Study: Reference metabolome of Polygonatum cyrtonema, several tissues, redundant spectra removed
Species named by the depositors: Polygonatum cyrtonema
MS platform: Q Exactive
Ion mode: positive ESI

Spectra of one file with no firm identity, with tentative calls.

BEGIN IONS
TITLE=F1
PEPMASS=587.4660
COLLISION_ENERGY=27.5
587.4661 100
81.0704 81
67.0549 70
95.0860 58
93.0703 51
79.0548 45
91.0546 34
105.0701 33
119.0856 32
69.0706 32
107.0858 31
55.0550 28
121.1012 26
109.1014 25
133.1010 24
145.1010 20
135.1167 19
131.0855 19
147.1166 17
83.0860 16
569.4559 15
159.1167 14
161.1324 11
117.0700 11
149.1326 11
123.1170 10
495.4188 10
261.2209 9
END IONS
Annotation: Best ion formula, uncertain: C37H63O5+.
Peak assignments: m/z 587.4661 C37H63O5+ (precursor); m/z 569.4559 C37H61O4+ loss of H2O; m/z 495.4188 C34H55O2+ loss of C3H8O3; m/z 261.2209 C18H29O+; m/z 161.1324 C12H17+; m/z 159.1167 C12H15+; m/z 149.1326 C11H17+; m/z 147.1166 C11H15+; m/z 145.1010 C11H13+; m/z 135.1167 C10H15+; m/z 133.1010 C10H13+; m/z 131.0855 C10H11+; m/z 123.1170 C9H15+; m/z 121.1012 C9H13+; m/z 119.0856 C9H11+; m/z 117.0700 C9H9+; m/z 109.1014 C8H13+; m/z 107.0858 C8H11+; m/z 105.0701 C8H9+; m/z 95.0860 C7H11+; m/z 93.0703 C7H9+; m/z 91.0546 C7H7+; m/z 83.0860 C6H11+; m/z 81.0704 C6H9+; m/z 79.0548 C6H7+; m/z 69.0706 C5H9+; m/z 67.0549 C5H7+; m/z 55.0550 C4H7+

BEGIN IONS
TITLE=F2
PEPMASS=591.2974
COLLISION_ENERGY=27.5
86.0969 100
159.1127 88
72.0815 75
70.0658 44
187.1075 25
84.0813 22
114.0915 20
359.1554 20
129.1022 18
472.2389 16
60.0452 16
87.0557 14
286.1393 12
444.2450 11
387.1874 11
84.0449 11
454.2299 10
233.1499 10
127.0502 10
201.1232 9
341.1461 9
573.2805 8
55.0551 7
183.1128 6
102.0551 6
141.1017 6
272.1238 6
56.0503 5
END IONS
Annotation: By mass alone: 159.1127 C7H15N2O2+, 129.1022 C6H13N2O+, 127.0502 C5H7N2O2+, 114.0915 C6H12NO+, 102.0551 C4H8NO2+, 87.0557 C3H7N2O+, 86.0969 C5H12N+, 84.0813 C5H10N+, 84.0449 C4H6NO+, 72.0815 C4H10N+.

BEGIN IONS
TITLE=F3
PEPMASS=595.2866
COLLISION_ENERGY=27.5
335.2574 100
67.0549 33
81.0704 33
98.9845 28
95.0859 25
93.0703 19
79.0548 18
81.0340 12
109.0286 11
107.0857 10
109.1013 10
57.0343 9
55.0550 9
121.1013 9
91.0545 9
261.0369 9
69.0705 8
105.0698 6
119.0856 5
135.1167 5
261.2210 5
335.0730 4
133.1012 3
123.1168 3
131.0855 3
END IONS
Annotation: Tentatively the lipid LPI 18:3 (C27H47O12P, [M+H]+). Estimated probability 0.64.
Peak assignments: m/z 335.2574 C21H35O3+; m/z 261.2210 C18H29O+; m/z 261.0369 C6H14O9P+; m/z 135.1167 C10H15+; m/z 121.1013 C9H13+; m/z 119.0856 C9H11+; m/z 109.1013 C8H13+; m/z 109.0286 C6H5O2+; m/z 107.0857 C8H11+; m/z 105.0698 C8H9+; m/z 98.9845 H4O4P+; m/z 95.0859 C7H11+; m/z 93.0703 C7H9+; m/z 91.0545 C7H7+; m/z 81.0704 C6H9+; m/z 81.0340 C5H5O+; m/z 79.0548 C6H7+; m/z 69.0705 C5H9+; m/z 67.0549 C5H7+; m/z 57.0343 C3H5O+; m/z 55.0550 C4H7+

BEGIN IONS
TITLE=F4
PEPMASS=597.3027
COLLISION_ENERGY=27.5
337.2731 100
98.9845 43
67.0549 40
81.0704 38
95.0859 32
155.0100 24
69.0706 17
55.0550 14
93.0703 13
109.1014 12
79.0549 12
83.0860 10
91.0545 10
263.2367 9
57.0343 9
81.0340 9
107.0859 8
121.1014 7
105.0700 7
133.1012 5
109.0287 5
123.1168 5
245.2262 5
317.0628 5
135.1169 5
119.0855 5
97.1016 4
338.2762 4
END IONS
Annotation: Tentatively the lipid LPI 18:2 (C27H49O12P, [M+H]+). Estimated probability 0.59.
Peak assignments: m/z 337.2731 C21H37O3+; m/z 317.0628 C9H18O10P+; m/z 263.2367 C18H31O+; m/z 245.2262 C18H29+; m/z 155.0100 C3H8O5P+; m/z 135.1169 C10H15+; m/z 133.1012 C10H13+; m/z 123.1168 C9H15+; m/z 121.1014 C9H13+; m/z 119.0855 C9H11+; m/z 109.1014 C8H13+; m/z 109.0287 C6H5O2+; m/z 107.0859 C8H11+; m/z 105.0700 C8H9+; m/z 98.9845 H4O4P+; m/z 95.0859 C7H11+; m/z 93.0703 C7H9+; m/z 91.0545 C7H7+; m/z 83.0860 C6H11+; m/z 81.0704 C6H9+; m/z 81.0340 C5H5O+; m/z 79.0549 C6H7+; m/z 69.0706 C5H9+; m/z 67.0549 C5H7+; m/z 57.0343 C3H5O+; m/z 55.0550 C4H7+

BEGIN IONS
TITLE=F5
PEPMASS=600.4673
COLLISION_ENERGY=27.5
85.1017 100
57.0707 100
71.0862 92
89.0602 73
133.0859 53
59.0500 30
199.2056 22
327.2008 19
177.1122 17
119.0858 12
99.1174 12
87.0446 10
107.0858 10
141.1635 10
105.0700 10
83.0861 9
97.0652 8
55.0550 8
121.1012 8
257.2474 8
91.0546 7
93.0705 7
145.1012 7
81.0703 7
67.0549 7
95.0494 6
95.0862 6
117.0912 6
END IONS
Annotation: Likely Polidocanol, CCCCCCCCCCCCOCCOCCOCCOCCOCCOCCOCCOCCOCCO or a close isomer (C30H62O10, [M+NH4]+). Estimated probability 0.87.
Peak assignments: m/z 327.2008 C14H31O8+; m/z 257.2474 C16H33O2+; m/z 199.2056 C13H27O+; m/z 177.1122 C8H17O4+; m/z 145.1012 C11H13+; m/z 141.1635 C10H21+; m/z 133.0859 C6H13O3+; m/z 121.1012 C9H13+; m/z 119.0858 C9H11+; m/z 117.0912 C6H13O2+; m/z 107.0858 C8H11+; m/z 105.0700 C8H9+; m/z 99.1174 C7H15+; m/z 97.0652 C6H9O+; m/z 95.0862 C7H11+; m/z 95.0494 C6H7O+; m/z 93.0705 C7H9+; m/z 91.0546 C7H7+; m/z 89.0602 C4H9O2+; m/z 87.0446 C4H7O2+; m/z 85.1017 C6H13+; m/z 83.0861 C6H11+; m/z 81.0703 C6H9+; m/z 71.0862 C5H11+; m/z 67.0549 C5H7+; m/z 59.0500 C3H7O+; m/z 57.0707 C4H9+; m/z 55.0550 C4H7+
Possible structures for C30H62O10 [M+NH4]+ (probability): Polidocanol, CCCCCCCCCCCCOCCOCCOCCOCCOCCOCCOCCOCCOCCO, p=0.87; something else, p=0.13

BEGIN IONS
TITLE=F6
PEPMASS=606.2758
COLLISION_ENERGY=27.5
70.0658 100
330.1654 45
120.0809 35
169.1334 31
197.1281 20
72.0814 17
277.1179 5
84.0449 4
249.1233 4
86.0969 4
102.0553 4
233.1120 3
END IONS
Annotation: Best ion formula, uncertain: C28H40N5O10+. Estimated probability 0.81.
Peak assignments: m/z 330.1654 C14H24N3O6+; m/z 277.1179 C14H17N2O4+; m/z 249.1233 C13H17N2O3+; m/z 197.1281 C10H17N2O2+; m/z 169.1334 C9H17N2O+; m/z 120.0809 C8H10N+; m/z 84.0449 C4H6NO+; m/z 72.0814 C4H10N+; m/z 70.0658 C4H8N+
Possible structures for C28H39N5O10 [M+H]+ (probability): CC(C)C(NC(=O)C1CCCN1C(=O)C(Cc1ccccc1)NC(=O)C(N)CCC(=O)O)C(=O)NC(CC(=O)O)C(=O)O (in silico), p=0.08; CC(C)C(NC(=O)C1CCCN1C(=O)C(CCC(=O)O)NC(=O)C(N)Cc1ccccc1)C(=O)NC(CC(=O)O)C(=O)O (in silico), p=0.07; something else, p=0.85

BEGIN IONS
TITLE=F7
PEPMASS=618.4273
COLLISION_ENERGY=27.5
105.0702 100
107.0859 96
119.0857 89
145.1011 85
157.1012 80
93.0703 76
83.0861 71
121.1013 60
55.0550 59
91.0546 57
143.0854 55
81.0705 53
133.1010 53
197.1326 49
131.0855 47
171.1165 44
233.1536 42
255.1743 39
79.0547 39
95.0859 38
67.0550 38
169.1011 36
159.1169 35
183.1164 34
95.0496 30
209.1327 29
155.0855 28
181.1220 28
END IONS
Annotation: By mass alone: 171.1165 C13H15+, 169.1011 C13H13+, 159.1169 C12H15+, 157.1012 C12H13+, 155.0855 C12H11+, 145.1011 C11H13+, 143.0854 C11H11+, 133.1010 C10H13+, 131.0855 C10H11+, 121.1013 C9H13+, 119.0857 C9H11+, 107.0859 C8H11+, 105.0702 C8H9+, 95.0859 C7H11+, 95.0496 C6H7O+, 93.0703 C7H9+, 91.0546 C7H7+, 83.0861 C6H11+, 81.0705 C6H9+, 79.0547 C6H7+. Ranked ion formulas (unconfirmed): C36H61NO5P+ 0.18.

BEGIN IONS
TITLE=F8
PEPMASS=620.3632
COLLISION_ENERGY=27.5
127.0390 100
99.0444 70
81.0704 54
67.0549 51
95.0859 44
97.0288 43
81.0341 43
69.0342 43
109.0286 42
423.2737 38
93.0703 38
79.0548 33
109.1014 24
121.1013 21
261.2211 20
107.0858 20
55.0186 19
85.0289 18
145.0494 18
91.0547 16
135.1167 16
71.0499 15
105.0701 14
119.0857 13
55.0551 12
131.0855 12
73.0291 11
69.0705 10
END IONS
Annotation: Tentatively CCC=CCC=CCC=CCCCCCCCC(=O)OCC1OC(CO)(OC2OC(CO)C(O)C(O)C2O)C(O)C1O or a related isomer (C30H50O12, [M+NH4]+). Estimated probability 0.51.
Peak assignments: m/z 423.2737 C24H39O6+ loss of C6H15NO6; m/z 261.2211 C18H29O+; m/z 145.0494 C6H9O4+; m/z 135.1167 C10H15+; m/z 131.0855 C10H11+; m/z 127.0390 C6H7O3+; m/z 121.1013 C9H13+; m/z 119.0857 C9H11+; m/z 109.1014 C8H13+; m/z 109.0286 C6H5O2+; m/z 107.0858 C8H11+; m/z 105.0701 C8H9+; m/z 99.0444 C5H7O2+; m/z 97.0288 C5H5O2+; m/z 95.0859 C7H11+; m/z 93.0703 C7H9+; m/z 91.0547 C7H7+; m/z 85.0289 C4H5O2+; m/z 81.0704 C6H9+; m/z 81.0341 C5H5O+; m/z 79.0548 C6H7+; m/z 73.0291 C3H5O2+; m/z 71.0499 C4H7O+; m/z 69.0705 C5H9+; m/z 69.0342 C4H5O+; m/z 67.0549 C5H7+; m/z 55.0551 C4H7+; m/z 55.0186 C3H3O+
Possible structures for C30H50O12 [M+NH4]+ (probability): CCC=CCC=CCC=CCCCCCCCC(=O)OCC1OC(CO)(OC2OC(CO)C(O)C(O)C2O)C(O)C1O, p=0.08; CCC=CCC=CCC=CCCCCCCCC(=O)OCC1OC(OC2(CO)OC(CO)C(O)C2O)C(O)C(O)C1O, p=0.07; CCC=CCC=CCC=CCCCCCCCC(=O)OCC1(OC2OC(CO)C(O)C(O)C2O)OC(CO)C(O)C1O, p=0.07; something else, p=0.78

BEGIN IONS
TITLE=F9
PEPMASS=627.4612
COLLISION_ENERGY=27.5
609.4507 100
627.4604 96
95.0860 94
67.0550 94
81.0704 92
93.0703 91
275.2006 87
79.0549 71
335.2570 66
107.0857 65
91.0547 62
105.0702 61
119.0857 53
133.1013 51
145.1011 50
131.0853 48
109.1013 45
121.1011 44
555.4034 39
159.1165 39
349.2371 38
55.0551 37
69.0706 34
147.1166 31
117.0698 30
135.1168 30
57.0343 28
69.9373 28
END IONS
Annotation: Best ion formula, uncertain: C39H63O6+.
Peak assignments: m/z 627.4604 C39H63O6+ (precursor); m/z 609.4507 C39H61O5+ loss of H2O; m/z 555.4034 C35H55O5+ loss of C4H8O; m/z 349.2371 C21H33O4+; m/z 275.2006 C18H27O2+; m/z 159.1165 C12H15+; m/z 147.1166 C11H15+; m/z 145.1011 C11H13+; m/z 135.1168 C10H15+; m/z 133.1013 C10H13+; m/z 131.0853 C10H11+; m/z 121.1011 C9H13+; m/z 119.0857 C9H11+; m/z 117.0698 C9H9+; m/z 109.1013 C8H13+; m/z 107.0857 C8H11+; m/z 105.0702 C8H9+; m/z 95.0860 C7H11+; m/z 93.0703 C7H9+; m/z 91.0547 C7H7+; m/z 81.0704 C6H9+; m/z 79.0549 C6H7+; m/z 69.0706 C5H9+; m/z 67.0550 C5H7+; m/z 57.0343 C3H5O+; m/z 55.0551 C4H7+

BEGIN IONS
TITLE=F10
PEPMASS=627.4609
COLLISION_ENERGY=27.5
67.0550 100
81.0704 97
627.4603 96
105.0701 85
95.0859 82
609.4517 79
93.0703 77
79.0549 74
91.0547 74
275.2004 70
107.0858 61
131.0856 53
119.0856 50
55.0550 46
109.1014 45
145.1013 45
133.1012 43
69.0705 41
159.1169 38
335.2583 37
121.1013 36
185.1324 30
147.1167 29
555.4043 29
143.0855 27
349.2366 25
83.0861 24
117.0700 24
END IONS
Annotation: Best ion formula, uncertain: C39H63O6+.
Peak assignments: m/z 627.4603 C39H63O6+ (precursor); m/z 609.4517 C39H61O5+ loss of H2O; m/z 555.4043 C35H55O5+ loss of C4H8O; m/z 349.2366 C21H33O4+; m/z 335.2583 C21H35O3+; m/z 275.2004 C18H27O2+; m/z 185.1324 C14H17+; m/z 159.1169 C12H15+; m/z 147.1167 C11H15+; m/z 145.1013 C11H13+; m/z 143.0855 C11H11+; m/z 133.1012 C10H13+; m/z 131.0856 C10H11+; m/z 121.1013 C9H13+; m/z 119.0856 C9H11+; m/z 117.0700 C9H9+; m/z 109.1014 C8H13+; m/z 107.0858 C8H11+; m/z 105.0701 C8H9+; m/z 95.0859 C7H11+; m/z 93.0703 C7H9+; m/z 91.0547 C7H7+; m/z 83.0861 C6H11+; m/z 81.0704 C6H9+; m/z 79.0549 C6H7+; m/z 69.0705 C5H9+; m/z 67.0550 C5H7+; m/z 55.0550 C4H7+

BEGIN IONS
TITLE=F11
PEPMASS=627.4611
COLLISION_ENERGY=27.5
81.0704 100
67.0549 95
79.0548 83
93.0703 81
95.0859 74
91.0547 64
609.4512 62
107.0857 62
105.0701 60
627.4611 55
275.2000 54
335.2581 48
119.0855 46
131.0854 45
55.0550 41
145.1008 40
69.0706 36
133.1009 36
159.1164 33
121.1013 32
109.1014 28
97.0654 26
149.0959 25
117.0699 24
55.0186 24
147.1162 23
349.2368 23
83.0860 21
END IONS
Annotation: Best ion formula, uncertain: C39H63O6+.
Peak assignments: m/z 627.4611 C39H63O6+ (precursor); m/z 609.4512 C39H61O5+ loss of H2O; m/z 349.2368 C21H33O4+; m/z 335.2581 C21H35O3+; m/z 275.2000 C18H27O2+; m/z 159.1164 C12H15+; m/z 149.0959 C10H13O+; m/z 147.1162 C11H15+; m/z 145.1008 C11H13+; m/z 133.1009 C10H13+; m/z 131.0854 C10H11+; m/z 121.1013 C9H13+; m/z 119.0855 C9H11+; m/z 117.0699 C9H9+; m/z 109.1014 C8H13+; m/z 107.0857 C8H11+; m/z 105.0701 C8H9+; m/z 97.0654 C6H9O+; m/z 95.0859 C7H11+; m/z 93.0703 C7H9+; m/z 91.0547 C7H7+; m/z 83.0860 C6H11+; m/z 81.0704 C6H9+; m/z 79.0548 C6H7+; m/z 69.0706 C5H9+; m/z 67.0549 C5H7+; m/z 55.0550 C4H7+; m/z 55.0186 C3H3O+

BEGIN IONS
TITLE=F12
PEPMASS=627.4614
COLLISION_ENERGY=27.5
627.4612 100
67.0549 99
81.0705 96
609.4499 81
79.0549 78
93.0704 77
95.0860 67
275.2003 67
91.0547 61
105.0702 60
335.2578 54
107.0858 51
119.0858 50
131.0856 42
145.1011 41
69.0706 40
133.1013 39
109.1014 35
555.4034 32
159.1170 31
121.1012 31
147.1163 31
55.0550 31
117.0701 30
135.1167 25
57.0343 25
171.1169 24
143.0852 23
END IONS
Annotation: Best ion formula, uncertain: C39H63O6+.
Peak assignments: m/z 627.4612 C39H63O6+ (precursor); m/z 609.4499 C39H61O5+ loss of H2O; m/z 555.4034 C35H55O5+ loss of C4H8O; m/z 335.2578 C21H35O3+; m/z 275.2003 C18H27O2+; m/z 171.1169 C13H15+; m/z 159.1170 C12H15+; m/z 147.1163 C11H15+; m/z 145.1011 C11H13+; m/z 143.0852 C11H11+; m/z 135.1167 C10H15+; m/z 133.1013 C10H13+; m/z 131.0856 C10H11+; m/z 121.1012 C9H13+; m/z 119.0858 C9H11+; m/z 117.0701 C9H9+; m/z 109.1014 C8H13+; m/z 107.0858 C8H11+; m/z 105.0702 C8H9+; m/z 95.0860 C7H11+; m/z 93.0704 C7H9+; m/z 91.0547 C7H7+; m/z 81.0705 C6H9+; m/z 79.0549 C6H7+; m/z 69.0706 C5H9+; m/z 67.0549 C5H7+; m/z 57.0343 C3H5O+; m/z 55.0550 C4H7+

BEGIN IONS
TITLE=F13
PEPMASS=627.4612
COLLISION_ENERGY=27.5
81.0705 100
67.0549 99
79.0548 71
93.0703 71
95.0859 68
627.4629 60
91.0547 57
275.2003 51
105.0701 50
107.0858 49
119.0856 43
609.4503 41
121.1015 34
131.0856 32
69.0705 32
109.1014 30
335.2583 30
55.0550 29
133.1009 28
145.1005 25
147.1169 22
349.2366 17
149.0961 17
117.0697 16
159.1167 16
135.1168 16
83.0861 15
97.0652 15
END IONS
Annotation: Best ion formula, uncertain: C39H63O6+.
Peak assignments: m/z 627.4629 C39H63O6+ (precursor); m/z 609.4503 C39H61O5+ loss of H2O; m/z 349.2366 C21H33O4+; m/z 335.2583 C21H35O3+; m/z 275.2003 C18H27O2+; m/z 159.1167 C12H15+; m/z 149.0961 C10H13O+; m/z 147.1169 C11H15+; m/z 145.1005 C11H13+; m/z 135.1168 C10H15+; m/z 133.1009 C10H13+; m/z 131.0856 C10H11+; m/z 121.1015 C9H13+; m/z 119.0856 C9H11+; m/z 117.0697 C9H9+; m/z 109.1014 C8H13+; m/z 107.0858 C8H11+; m/z 105.0701 C8H9+; m/z 97.0652 C6H9O+; m/z 95.0859 C7H11+; m/z 93.0703 C7H9+; m/z 91.0547 C7H7+; m/z 83.0861 C6H11+; m/z 81.0705 C6H9+; m/z 79.0548 C6H7+; m/z 69.0705 C5H9+; m/z 67.0549 C5H7+; m/z 55.0550 C4H7+

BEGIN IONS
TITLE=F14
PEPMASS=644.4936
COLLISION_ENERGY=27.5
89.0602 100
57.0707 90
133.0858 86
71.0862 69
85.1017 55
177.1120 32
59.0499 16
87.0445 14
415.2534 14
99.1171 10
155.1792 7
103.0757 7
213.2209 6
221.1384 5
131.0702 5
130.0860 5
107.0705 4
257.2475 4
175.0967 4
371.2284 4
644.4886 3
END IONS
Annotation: Tentatively CCCCCCCCCCCCOCCOCCOCCOCCOCCOCCOCCOCCOCCOCCO or a related isomer (C32H66O11, [M+NH4]+). Likely class: Organooxygen compounds. Estimated probability 0.52.
Peak assignments: m/z 644.4886 C32H70NO11+ (precursor); m/z 415.2534 C18H39O10+; m/z 221.1384 C10H21O5+; m/z 213.2209 C14H29O+; m/z 177.1120 C8H17O4+; m/z 155.1792 C11H23+; m/z 133.0858 C6H13O3+; m/z 131.0702 C6H11O3+; m/z 107.0705 C4H11O3+; m/z 103.0757 C5H11O2+; m/z 99.1171 C7H15+; m/z 89.0602 C4H9O2+; m/z 87.0445 C4H7O2+; m/z 85.1017 C6H13+; m/z 71.0862 C5H11+; m/z 59.0499 C3H7O+; m/z 57.0707 C4H9+
Possible structures for C32H66O11 [M+NH4]+ (probability): CCCCCCCCCCCCOCCOCCOCCOCCOCCOCCOCCOCCOCCOCCO, p=0.52; something else, p=0.48

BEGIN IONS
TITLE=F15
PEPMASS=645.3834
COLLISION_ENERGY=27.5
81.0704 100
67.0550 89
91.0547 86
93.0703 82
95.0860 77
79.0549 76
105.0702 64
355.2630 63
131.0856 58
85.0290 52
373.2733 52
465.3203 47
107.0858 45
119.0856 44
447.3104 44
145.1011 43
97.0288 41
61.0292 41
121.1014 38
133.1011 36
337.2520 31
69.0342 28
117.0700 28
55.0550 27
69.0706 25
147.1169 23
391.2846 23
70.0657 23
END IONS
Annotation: Losses from the precursor: C6H12O6 to 465.3203. By mass alone: 147.1169 C11H15+, 145.1011 C11H13+, 133.1011 C10H13+, 131.0856 C10H11+, 121.1014 C9H13+, 119.0856 C9H11+, 117.0700 C9H9+, 107.0858 C8H11+, 105.0702 C8H9+, 97.0288 C5H5O2+, 95.0860 C7H11+, 93.0703 C7H9+, 91.0547 C7H7+, 85.0290 C4H5O2+, 81.0704 C6H9+, 79.0549 C6H7+, 70.0657 C4H8N+.

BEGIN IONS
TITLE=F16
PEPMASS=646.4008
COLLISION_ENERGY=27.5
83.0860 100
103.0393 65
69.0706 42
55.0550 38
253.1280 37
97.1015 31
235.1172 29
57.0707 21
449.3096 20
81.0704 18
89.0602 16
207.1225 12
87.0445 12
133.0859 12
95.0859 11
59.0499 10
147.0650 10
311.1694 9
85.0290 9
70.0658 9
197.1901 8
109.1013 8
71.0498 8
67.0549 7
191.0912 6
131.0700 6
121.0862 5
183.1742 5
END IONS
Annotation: Best ion formula, uncertain: C29H60NO14+. This spectrum alone may not be enough to confirm it. Estimated probability 0.74.
Peak assignments: m/z 311.1694 C13H27O8+; m/z 253.1280 C10H21O7+; m/z 235.1172 C10H19O6+; m/z 207.1225 C9H19O5+; m/z 197.1901 C13H25O+; m/z 191.0912 C8H15O5+; m/z 183.1742 C12H23O+; m/z 147.0650 C6H11O4+; m/z 133.0859 C6H13O3+; m/z 131.0700 C6H11O3+; m/z 121.0862 C5H13O3+; m/z 109.1013 C8H13+; m/z 103.0393 C4H7O3+; m/z 97.1015 C7H13+; m/z 95.0859 C7H11+; m/z 89.0602 C4H9O2+; m/z 87.0445 C4H7O2+; m/z 85.0290 C4H5O2+; m/z 83.0860 C6H11+; m/z 81.0704 C6H9+; m/z 71.0498 C4H7O+; m/z 69.0706 C5H9+; m/z 67.0549 C5H7+; m/z 59.0499 C3H7O+; m/z 57.0707 C4H9+; m/z 55.0550 C4H7+
Possible structures for C29H56O14 [M+NH4]+ (probability): O=C(O)CCCCCCCC(=O)OCCOCCOCCOCCOCCOCCOCCOCCOCCOCCO (in silico), p=0.10; something else, p=0.90

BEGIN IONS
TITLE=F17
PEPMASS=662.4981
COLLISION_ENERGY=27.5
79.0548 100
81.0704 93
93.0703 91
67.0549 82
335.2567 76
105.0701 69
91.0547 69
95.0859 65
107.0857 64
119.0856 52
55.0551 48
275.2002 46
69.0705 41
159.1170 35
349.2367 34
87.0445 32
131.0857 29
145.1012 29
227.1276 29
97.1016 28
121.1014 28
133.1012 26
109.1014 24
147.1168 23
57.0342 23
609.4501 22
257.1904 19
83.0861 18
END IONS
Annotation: Best ion formula, uncertain: C39H68NO7+. Estimated probability 0.59.
Peak assignments: m/z 609.4501 C39H61O5+ loss of 2 H2O + NH3; m/z 349.2367 C21H33O4+; m/z 275.2002 C18H27O2+; m/z 257.1904 C18H25O+; m/z 227.1276 C12H19O4+; m/z 159.1170 C12H15+; m/z 147.1168 C11H15+; m/z 145.1012 C11H13+; m/z 133.1012 C10H13+; m/z 131.0857 C10H11+; m/z 121.1014 C9H13+; m/z 119.0856 C9H11+; m/z 109.1014 C8H13+; m/z 107.0857 C8H11+; m/z 105.0701 C8H9+; m/z 97.1016 C7H13+; m/z 95.0859 C7H11+; m/z 93.0703 C7H9+; m/z 91.0547 C7H7+; m/z 87.0445 C4H7O2+; m/z 83.0861 C6H11+; m/z 81.0704 C6H9+; m/z 79.0548 C6H7+; m/z 69.0705 C5H9+; m/z 67.0549 C5H7+; m/z 57.0342 C3H5O+; m/z 55.0551 C4H7+

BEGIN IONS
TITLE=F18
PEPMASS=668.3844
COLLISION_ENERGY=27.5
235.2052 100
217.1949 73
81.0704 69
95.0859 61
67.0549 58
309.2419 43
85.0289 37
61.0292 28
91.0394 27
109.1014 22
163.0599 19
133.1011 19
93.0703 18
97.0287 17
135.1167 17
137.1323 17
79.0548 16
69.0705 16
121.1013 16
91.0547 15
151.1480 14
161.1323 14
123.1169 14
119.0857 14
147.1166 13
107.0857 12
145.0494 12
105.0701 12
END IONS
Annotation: Best ion formula, uncertain: C31H58NO14+.
Peak assignments: m/z 309.2419 C19H33O3+; m/z 235.2052 C16H27O+; m/z 217.1949 C16H25+; m/z 163.0599 C6H11O5+; m/z 161.1323 C12H17+; m/z 151.1480 C11H19+; m/z 147.1166 C11H15+; m/z 145.0494 C6H9O4+; m/z 137.1323 C10H17+; m/z 135.1167 C10H15+; m/z 133.1011 C10H13+; m/z 123.1169 C9H15+; m/z 121.1013 C9H13+; m/z 119.0857 C9H11+; m/z 109.1014 C8H13+; m/z 107.0857 C8H11+; m/z 105.0701 C8H9+; m/z 97.0287 C5H5O2+; m/z 95.0859 C7H11+; m/z 93.0703 C7H9+; m/z 91.0547 C7H7+; m/z 91.0394 C3H7O3+; m/z 85.0289 C4H5O2+; m/z 81.0704 C6H9+; m/z 79.0548 C6H7+; m/z 69.0705 C5H9+; m/z 67.0549 C5H7+; m/z 61.0292 C2H5O2+

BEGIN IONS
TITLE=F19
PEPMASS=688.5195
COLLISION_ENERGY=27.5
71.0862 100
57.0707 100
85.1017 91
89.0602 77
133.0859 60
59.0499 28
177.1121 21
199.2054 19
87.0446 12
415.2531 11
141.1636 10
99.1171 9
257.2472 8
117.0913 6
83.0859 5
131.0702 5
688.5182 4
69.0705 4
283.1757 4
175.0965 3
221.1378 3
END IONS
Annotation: Tentatively CCCCCCCCCCCCOCCOCCOCCOCCOCCOCCOCCOCCOCCOCCOCCO or a related isomer (C34H70O12, [M+NH4]+). Likely class: Organooxygen compounds. Estimated probability 0.55.
Peak assignments: m/z 688.5182 C34H74NO12+ (precursor); m/z 415.2531 C18H39O10+; m/z 257.2472 C16H33O2+; m/z 199.2054 C13H27O+; m/z 177.1121 C8H17O4+; m/z 141.1636 C10H21+; m/z 133.0859 C6H13O3+; m/z 131.0702 C6H11O3+; m/z 117.0913 C6H13O2+; m/z 99.1171 C7H15+; m/z 89.0602 C4H9O2+; m/z 87.0446 C4H7O2+; m/z 85.1017 C6H13+; m/z 83.0859 C6H11+; m/z 71.0862 C5H11+; m/z 69.0705 C5H9+; m/z 59.0499 C3H7O+; m/z 57.0707 C4H9+
Possible structures for C34H70O12 [M+NH4]+ (probability): CCCCCCCCCCCCOCCOCCOCCOCCOCCOCCOCCOCCOCCOCCOCCO, p=0.55; something else, p=0.45
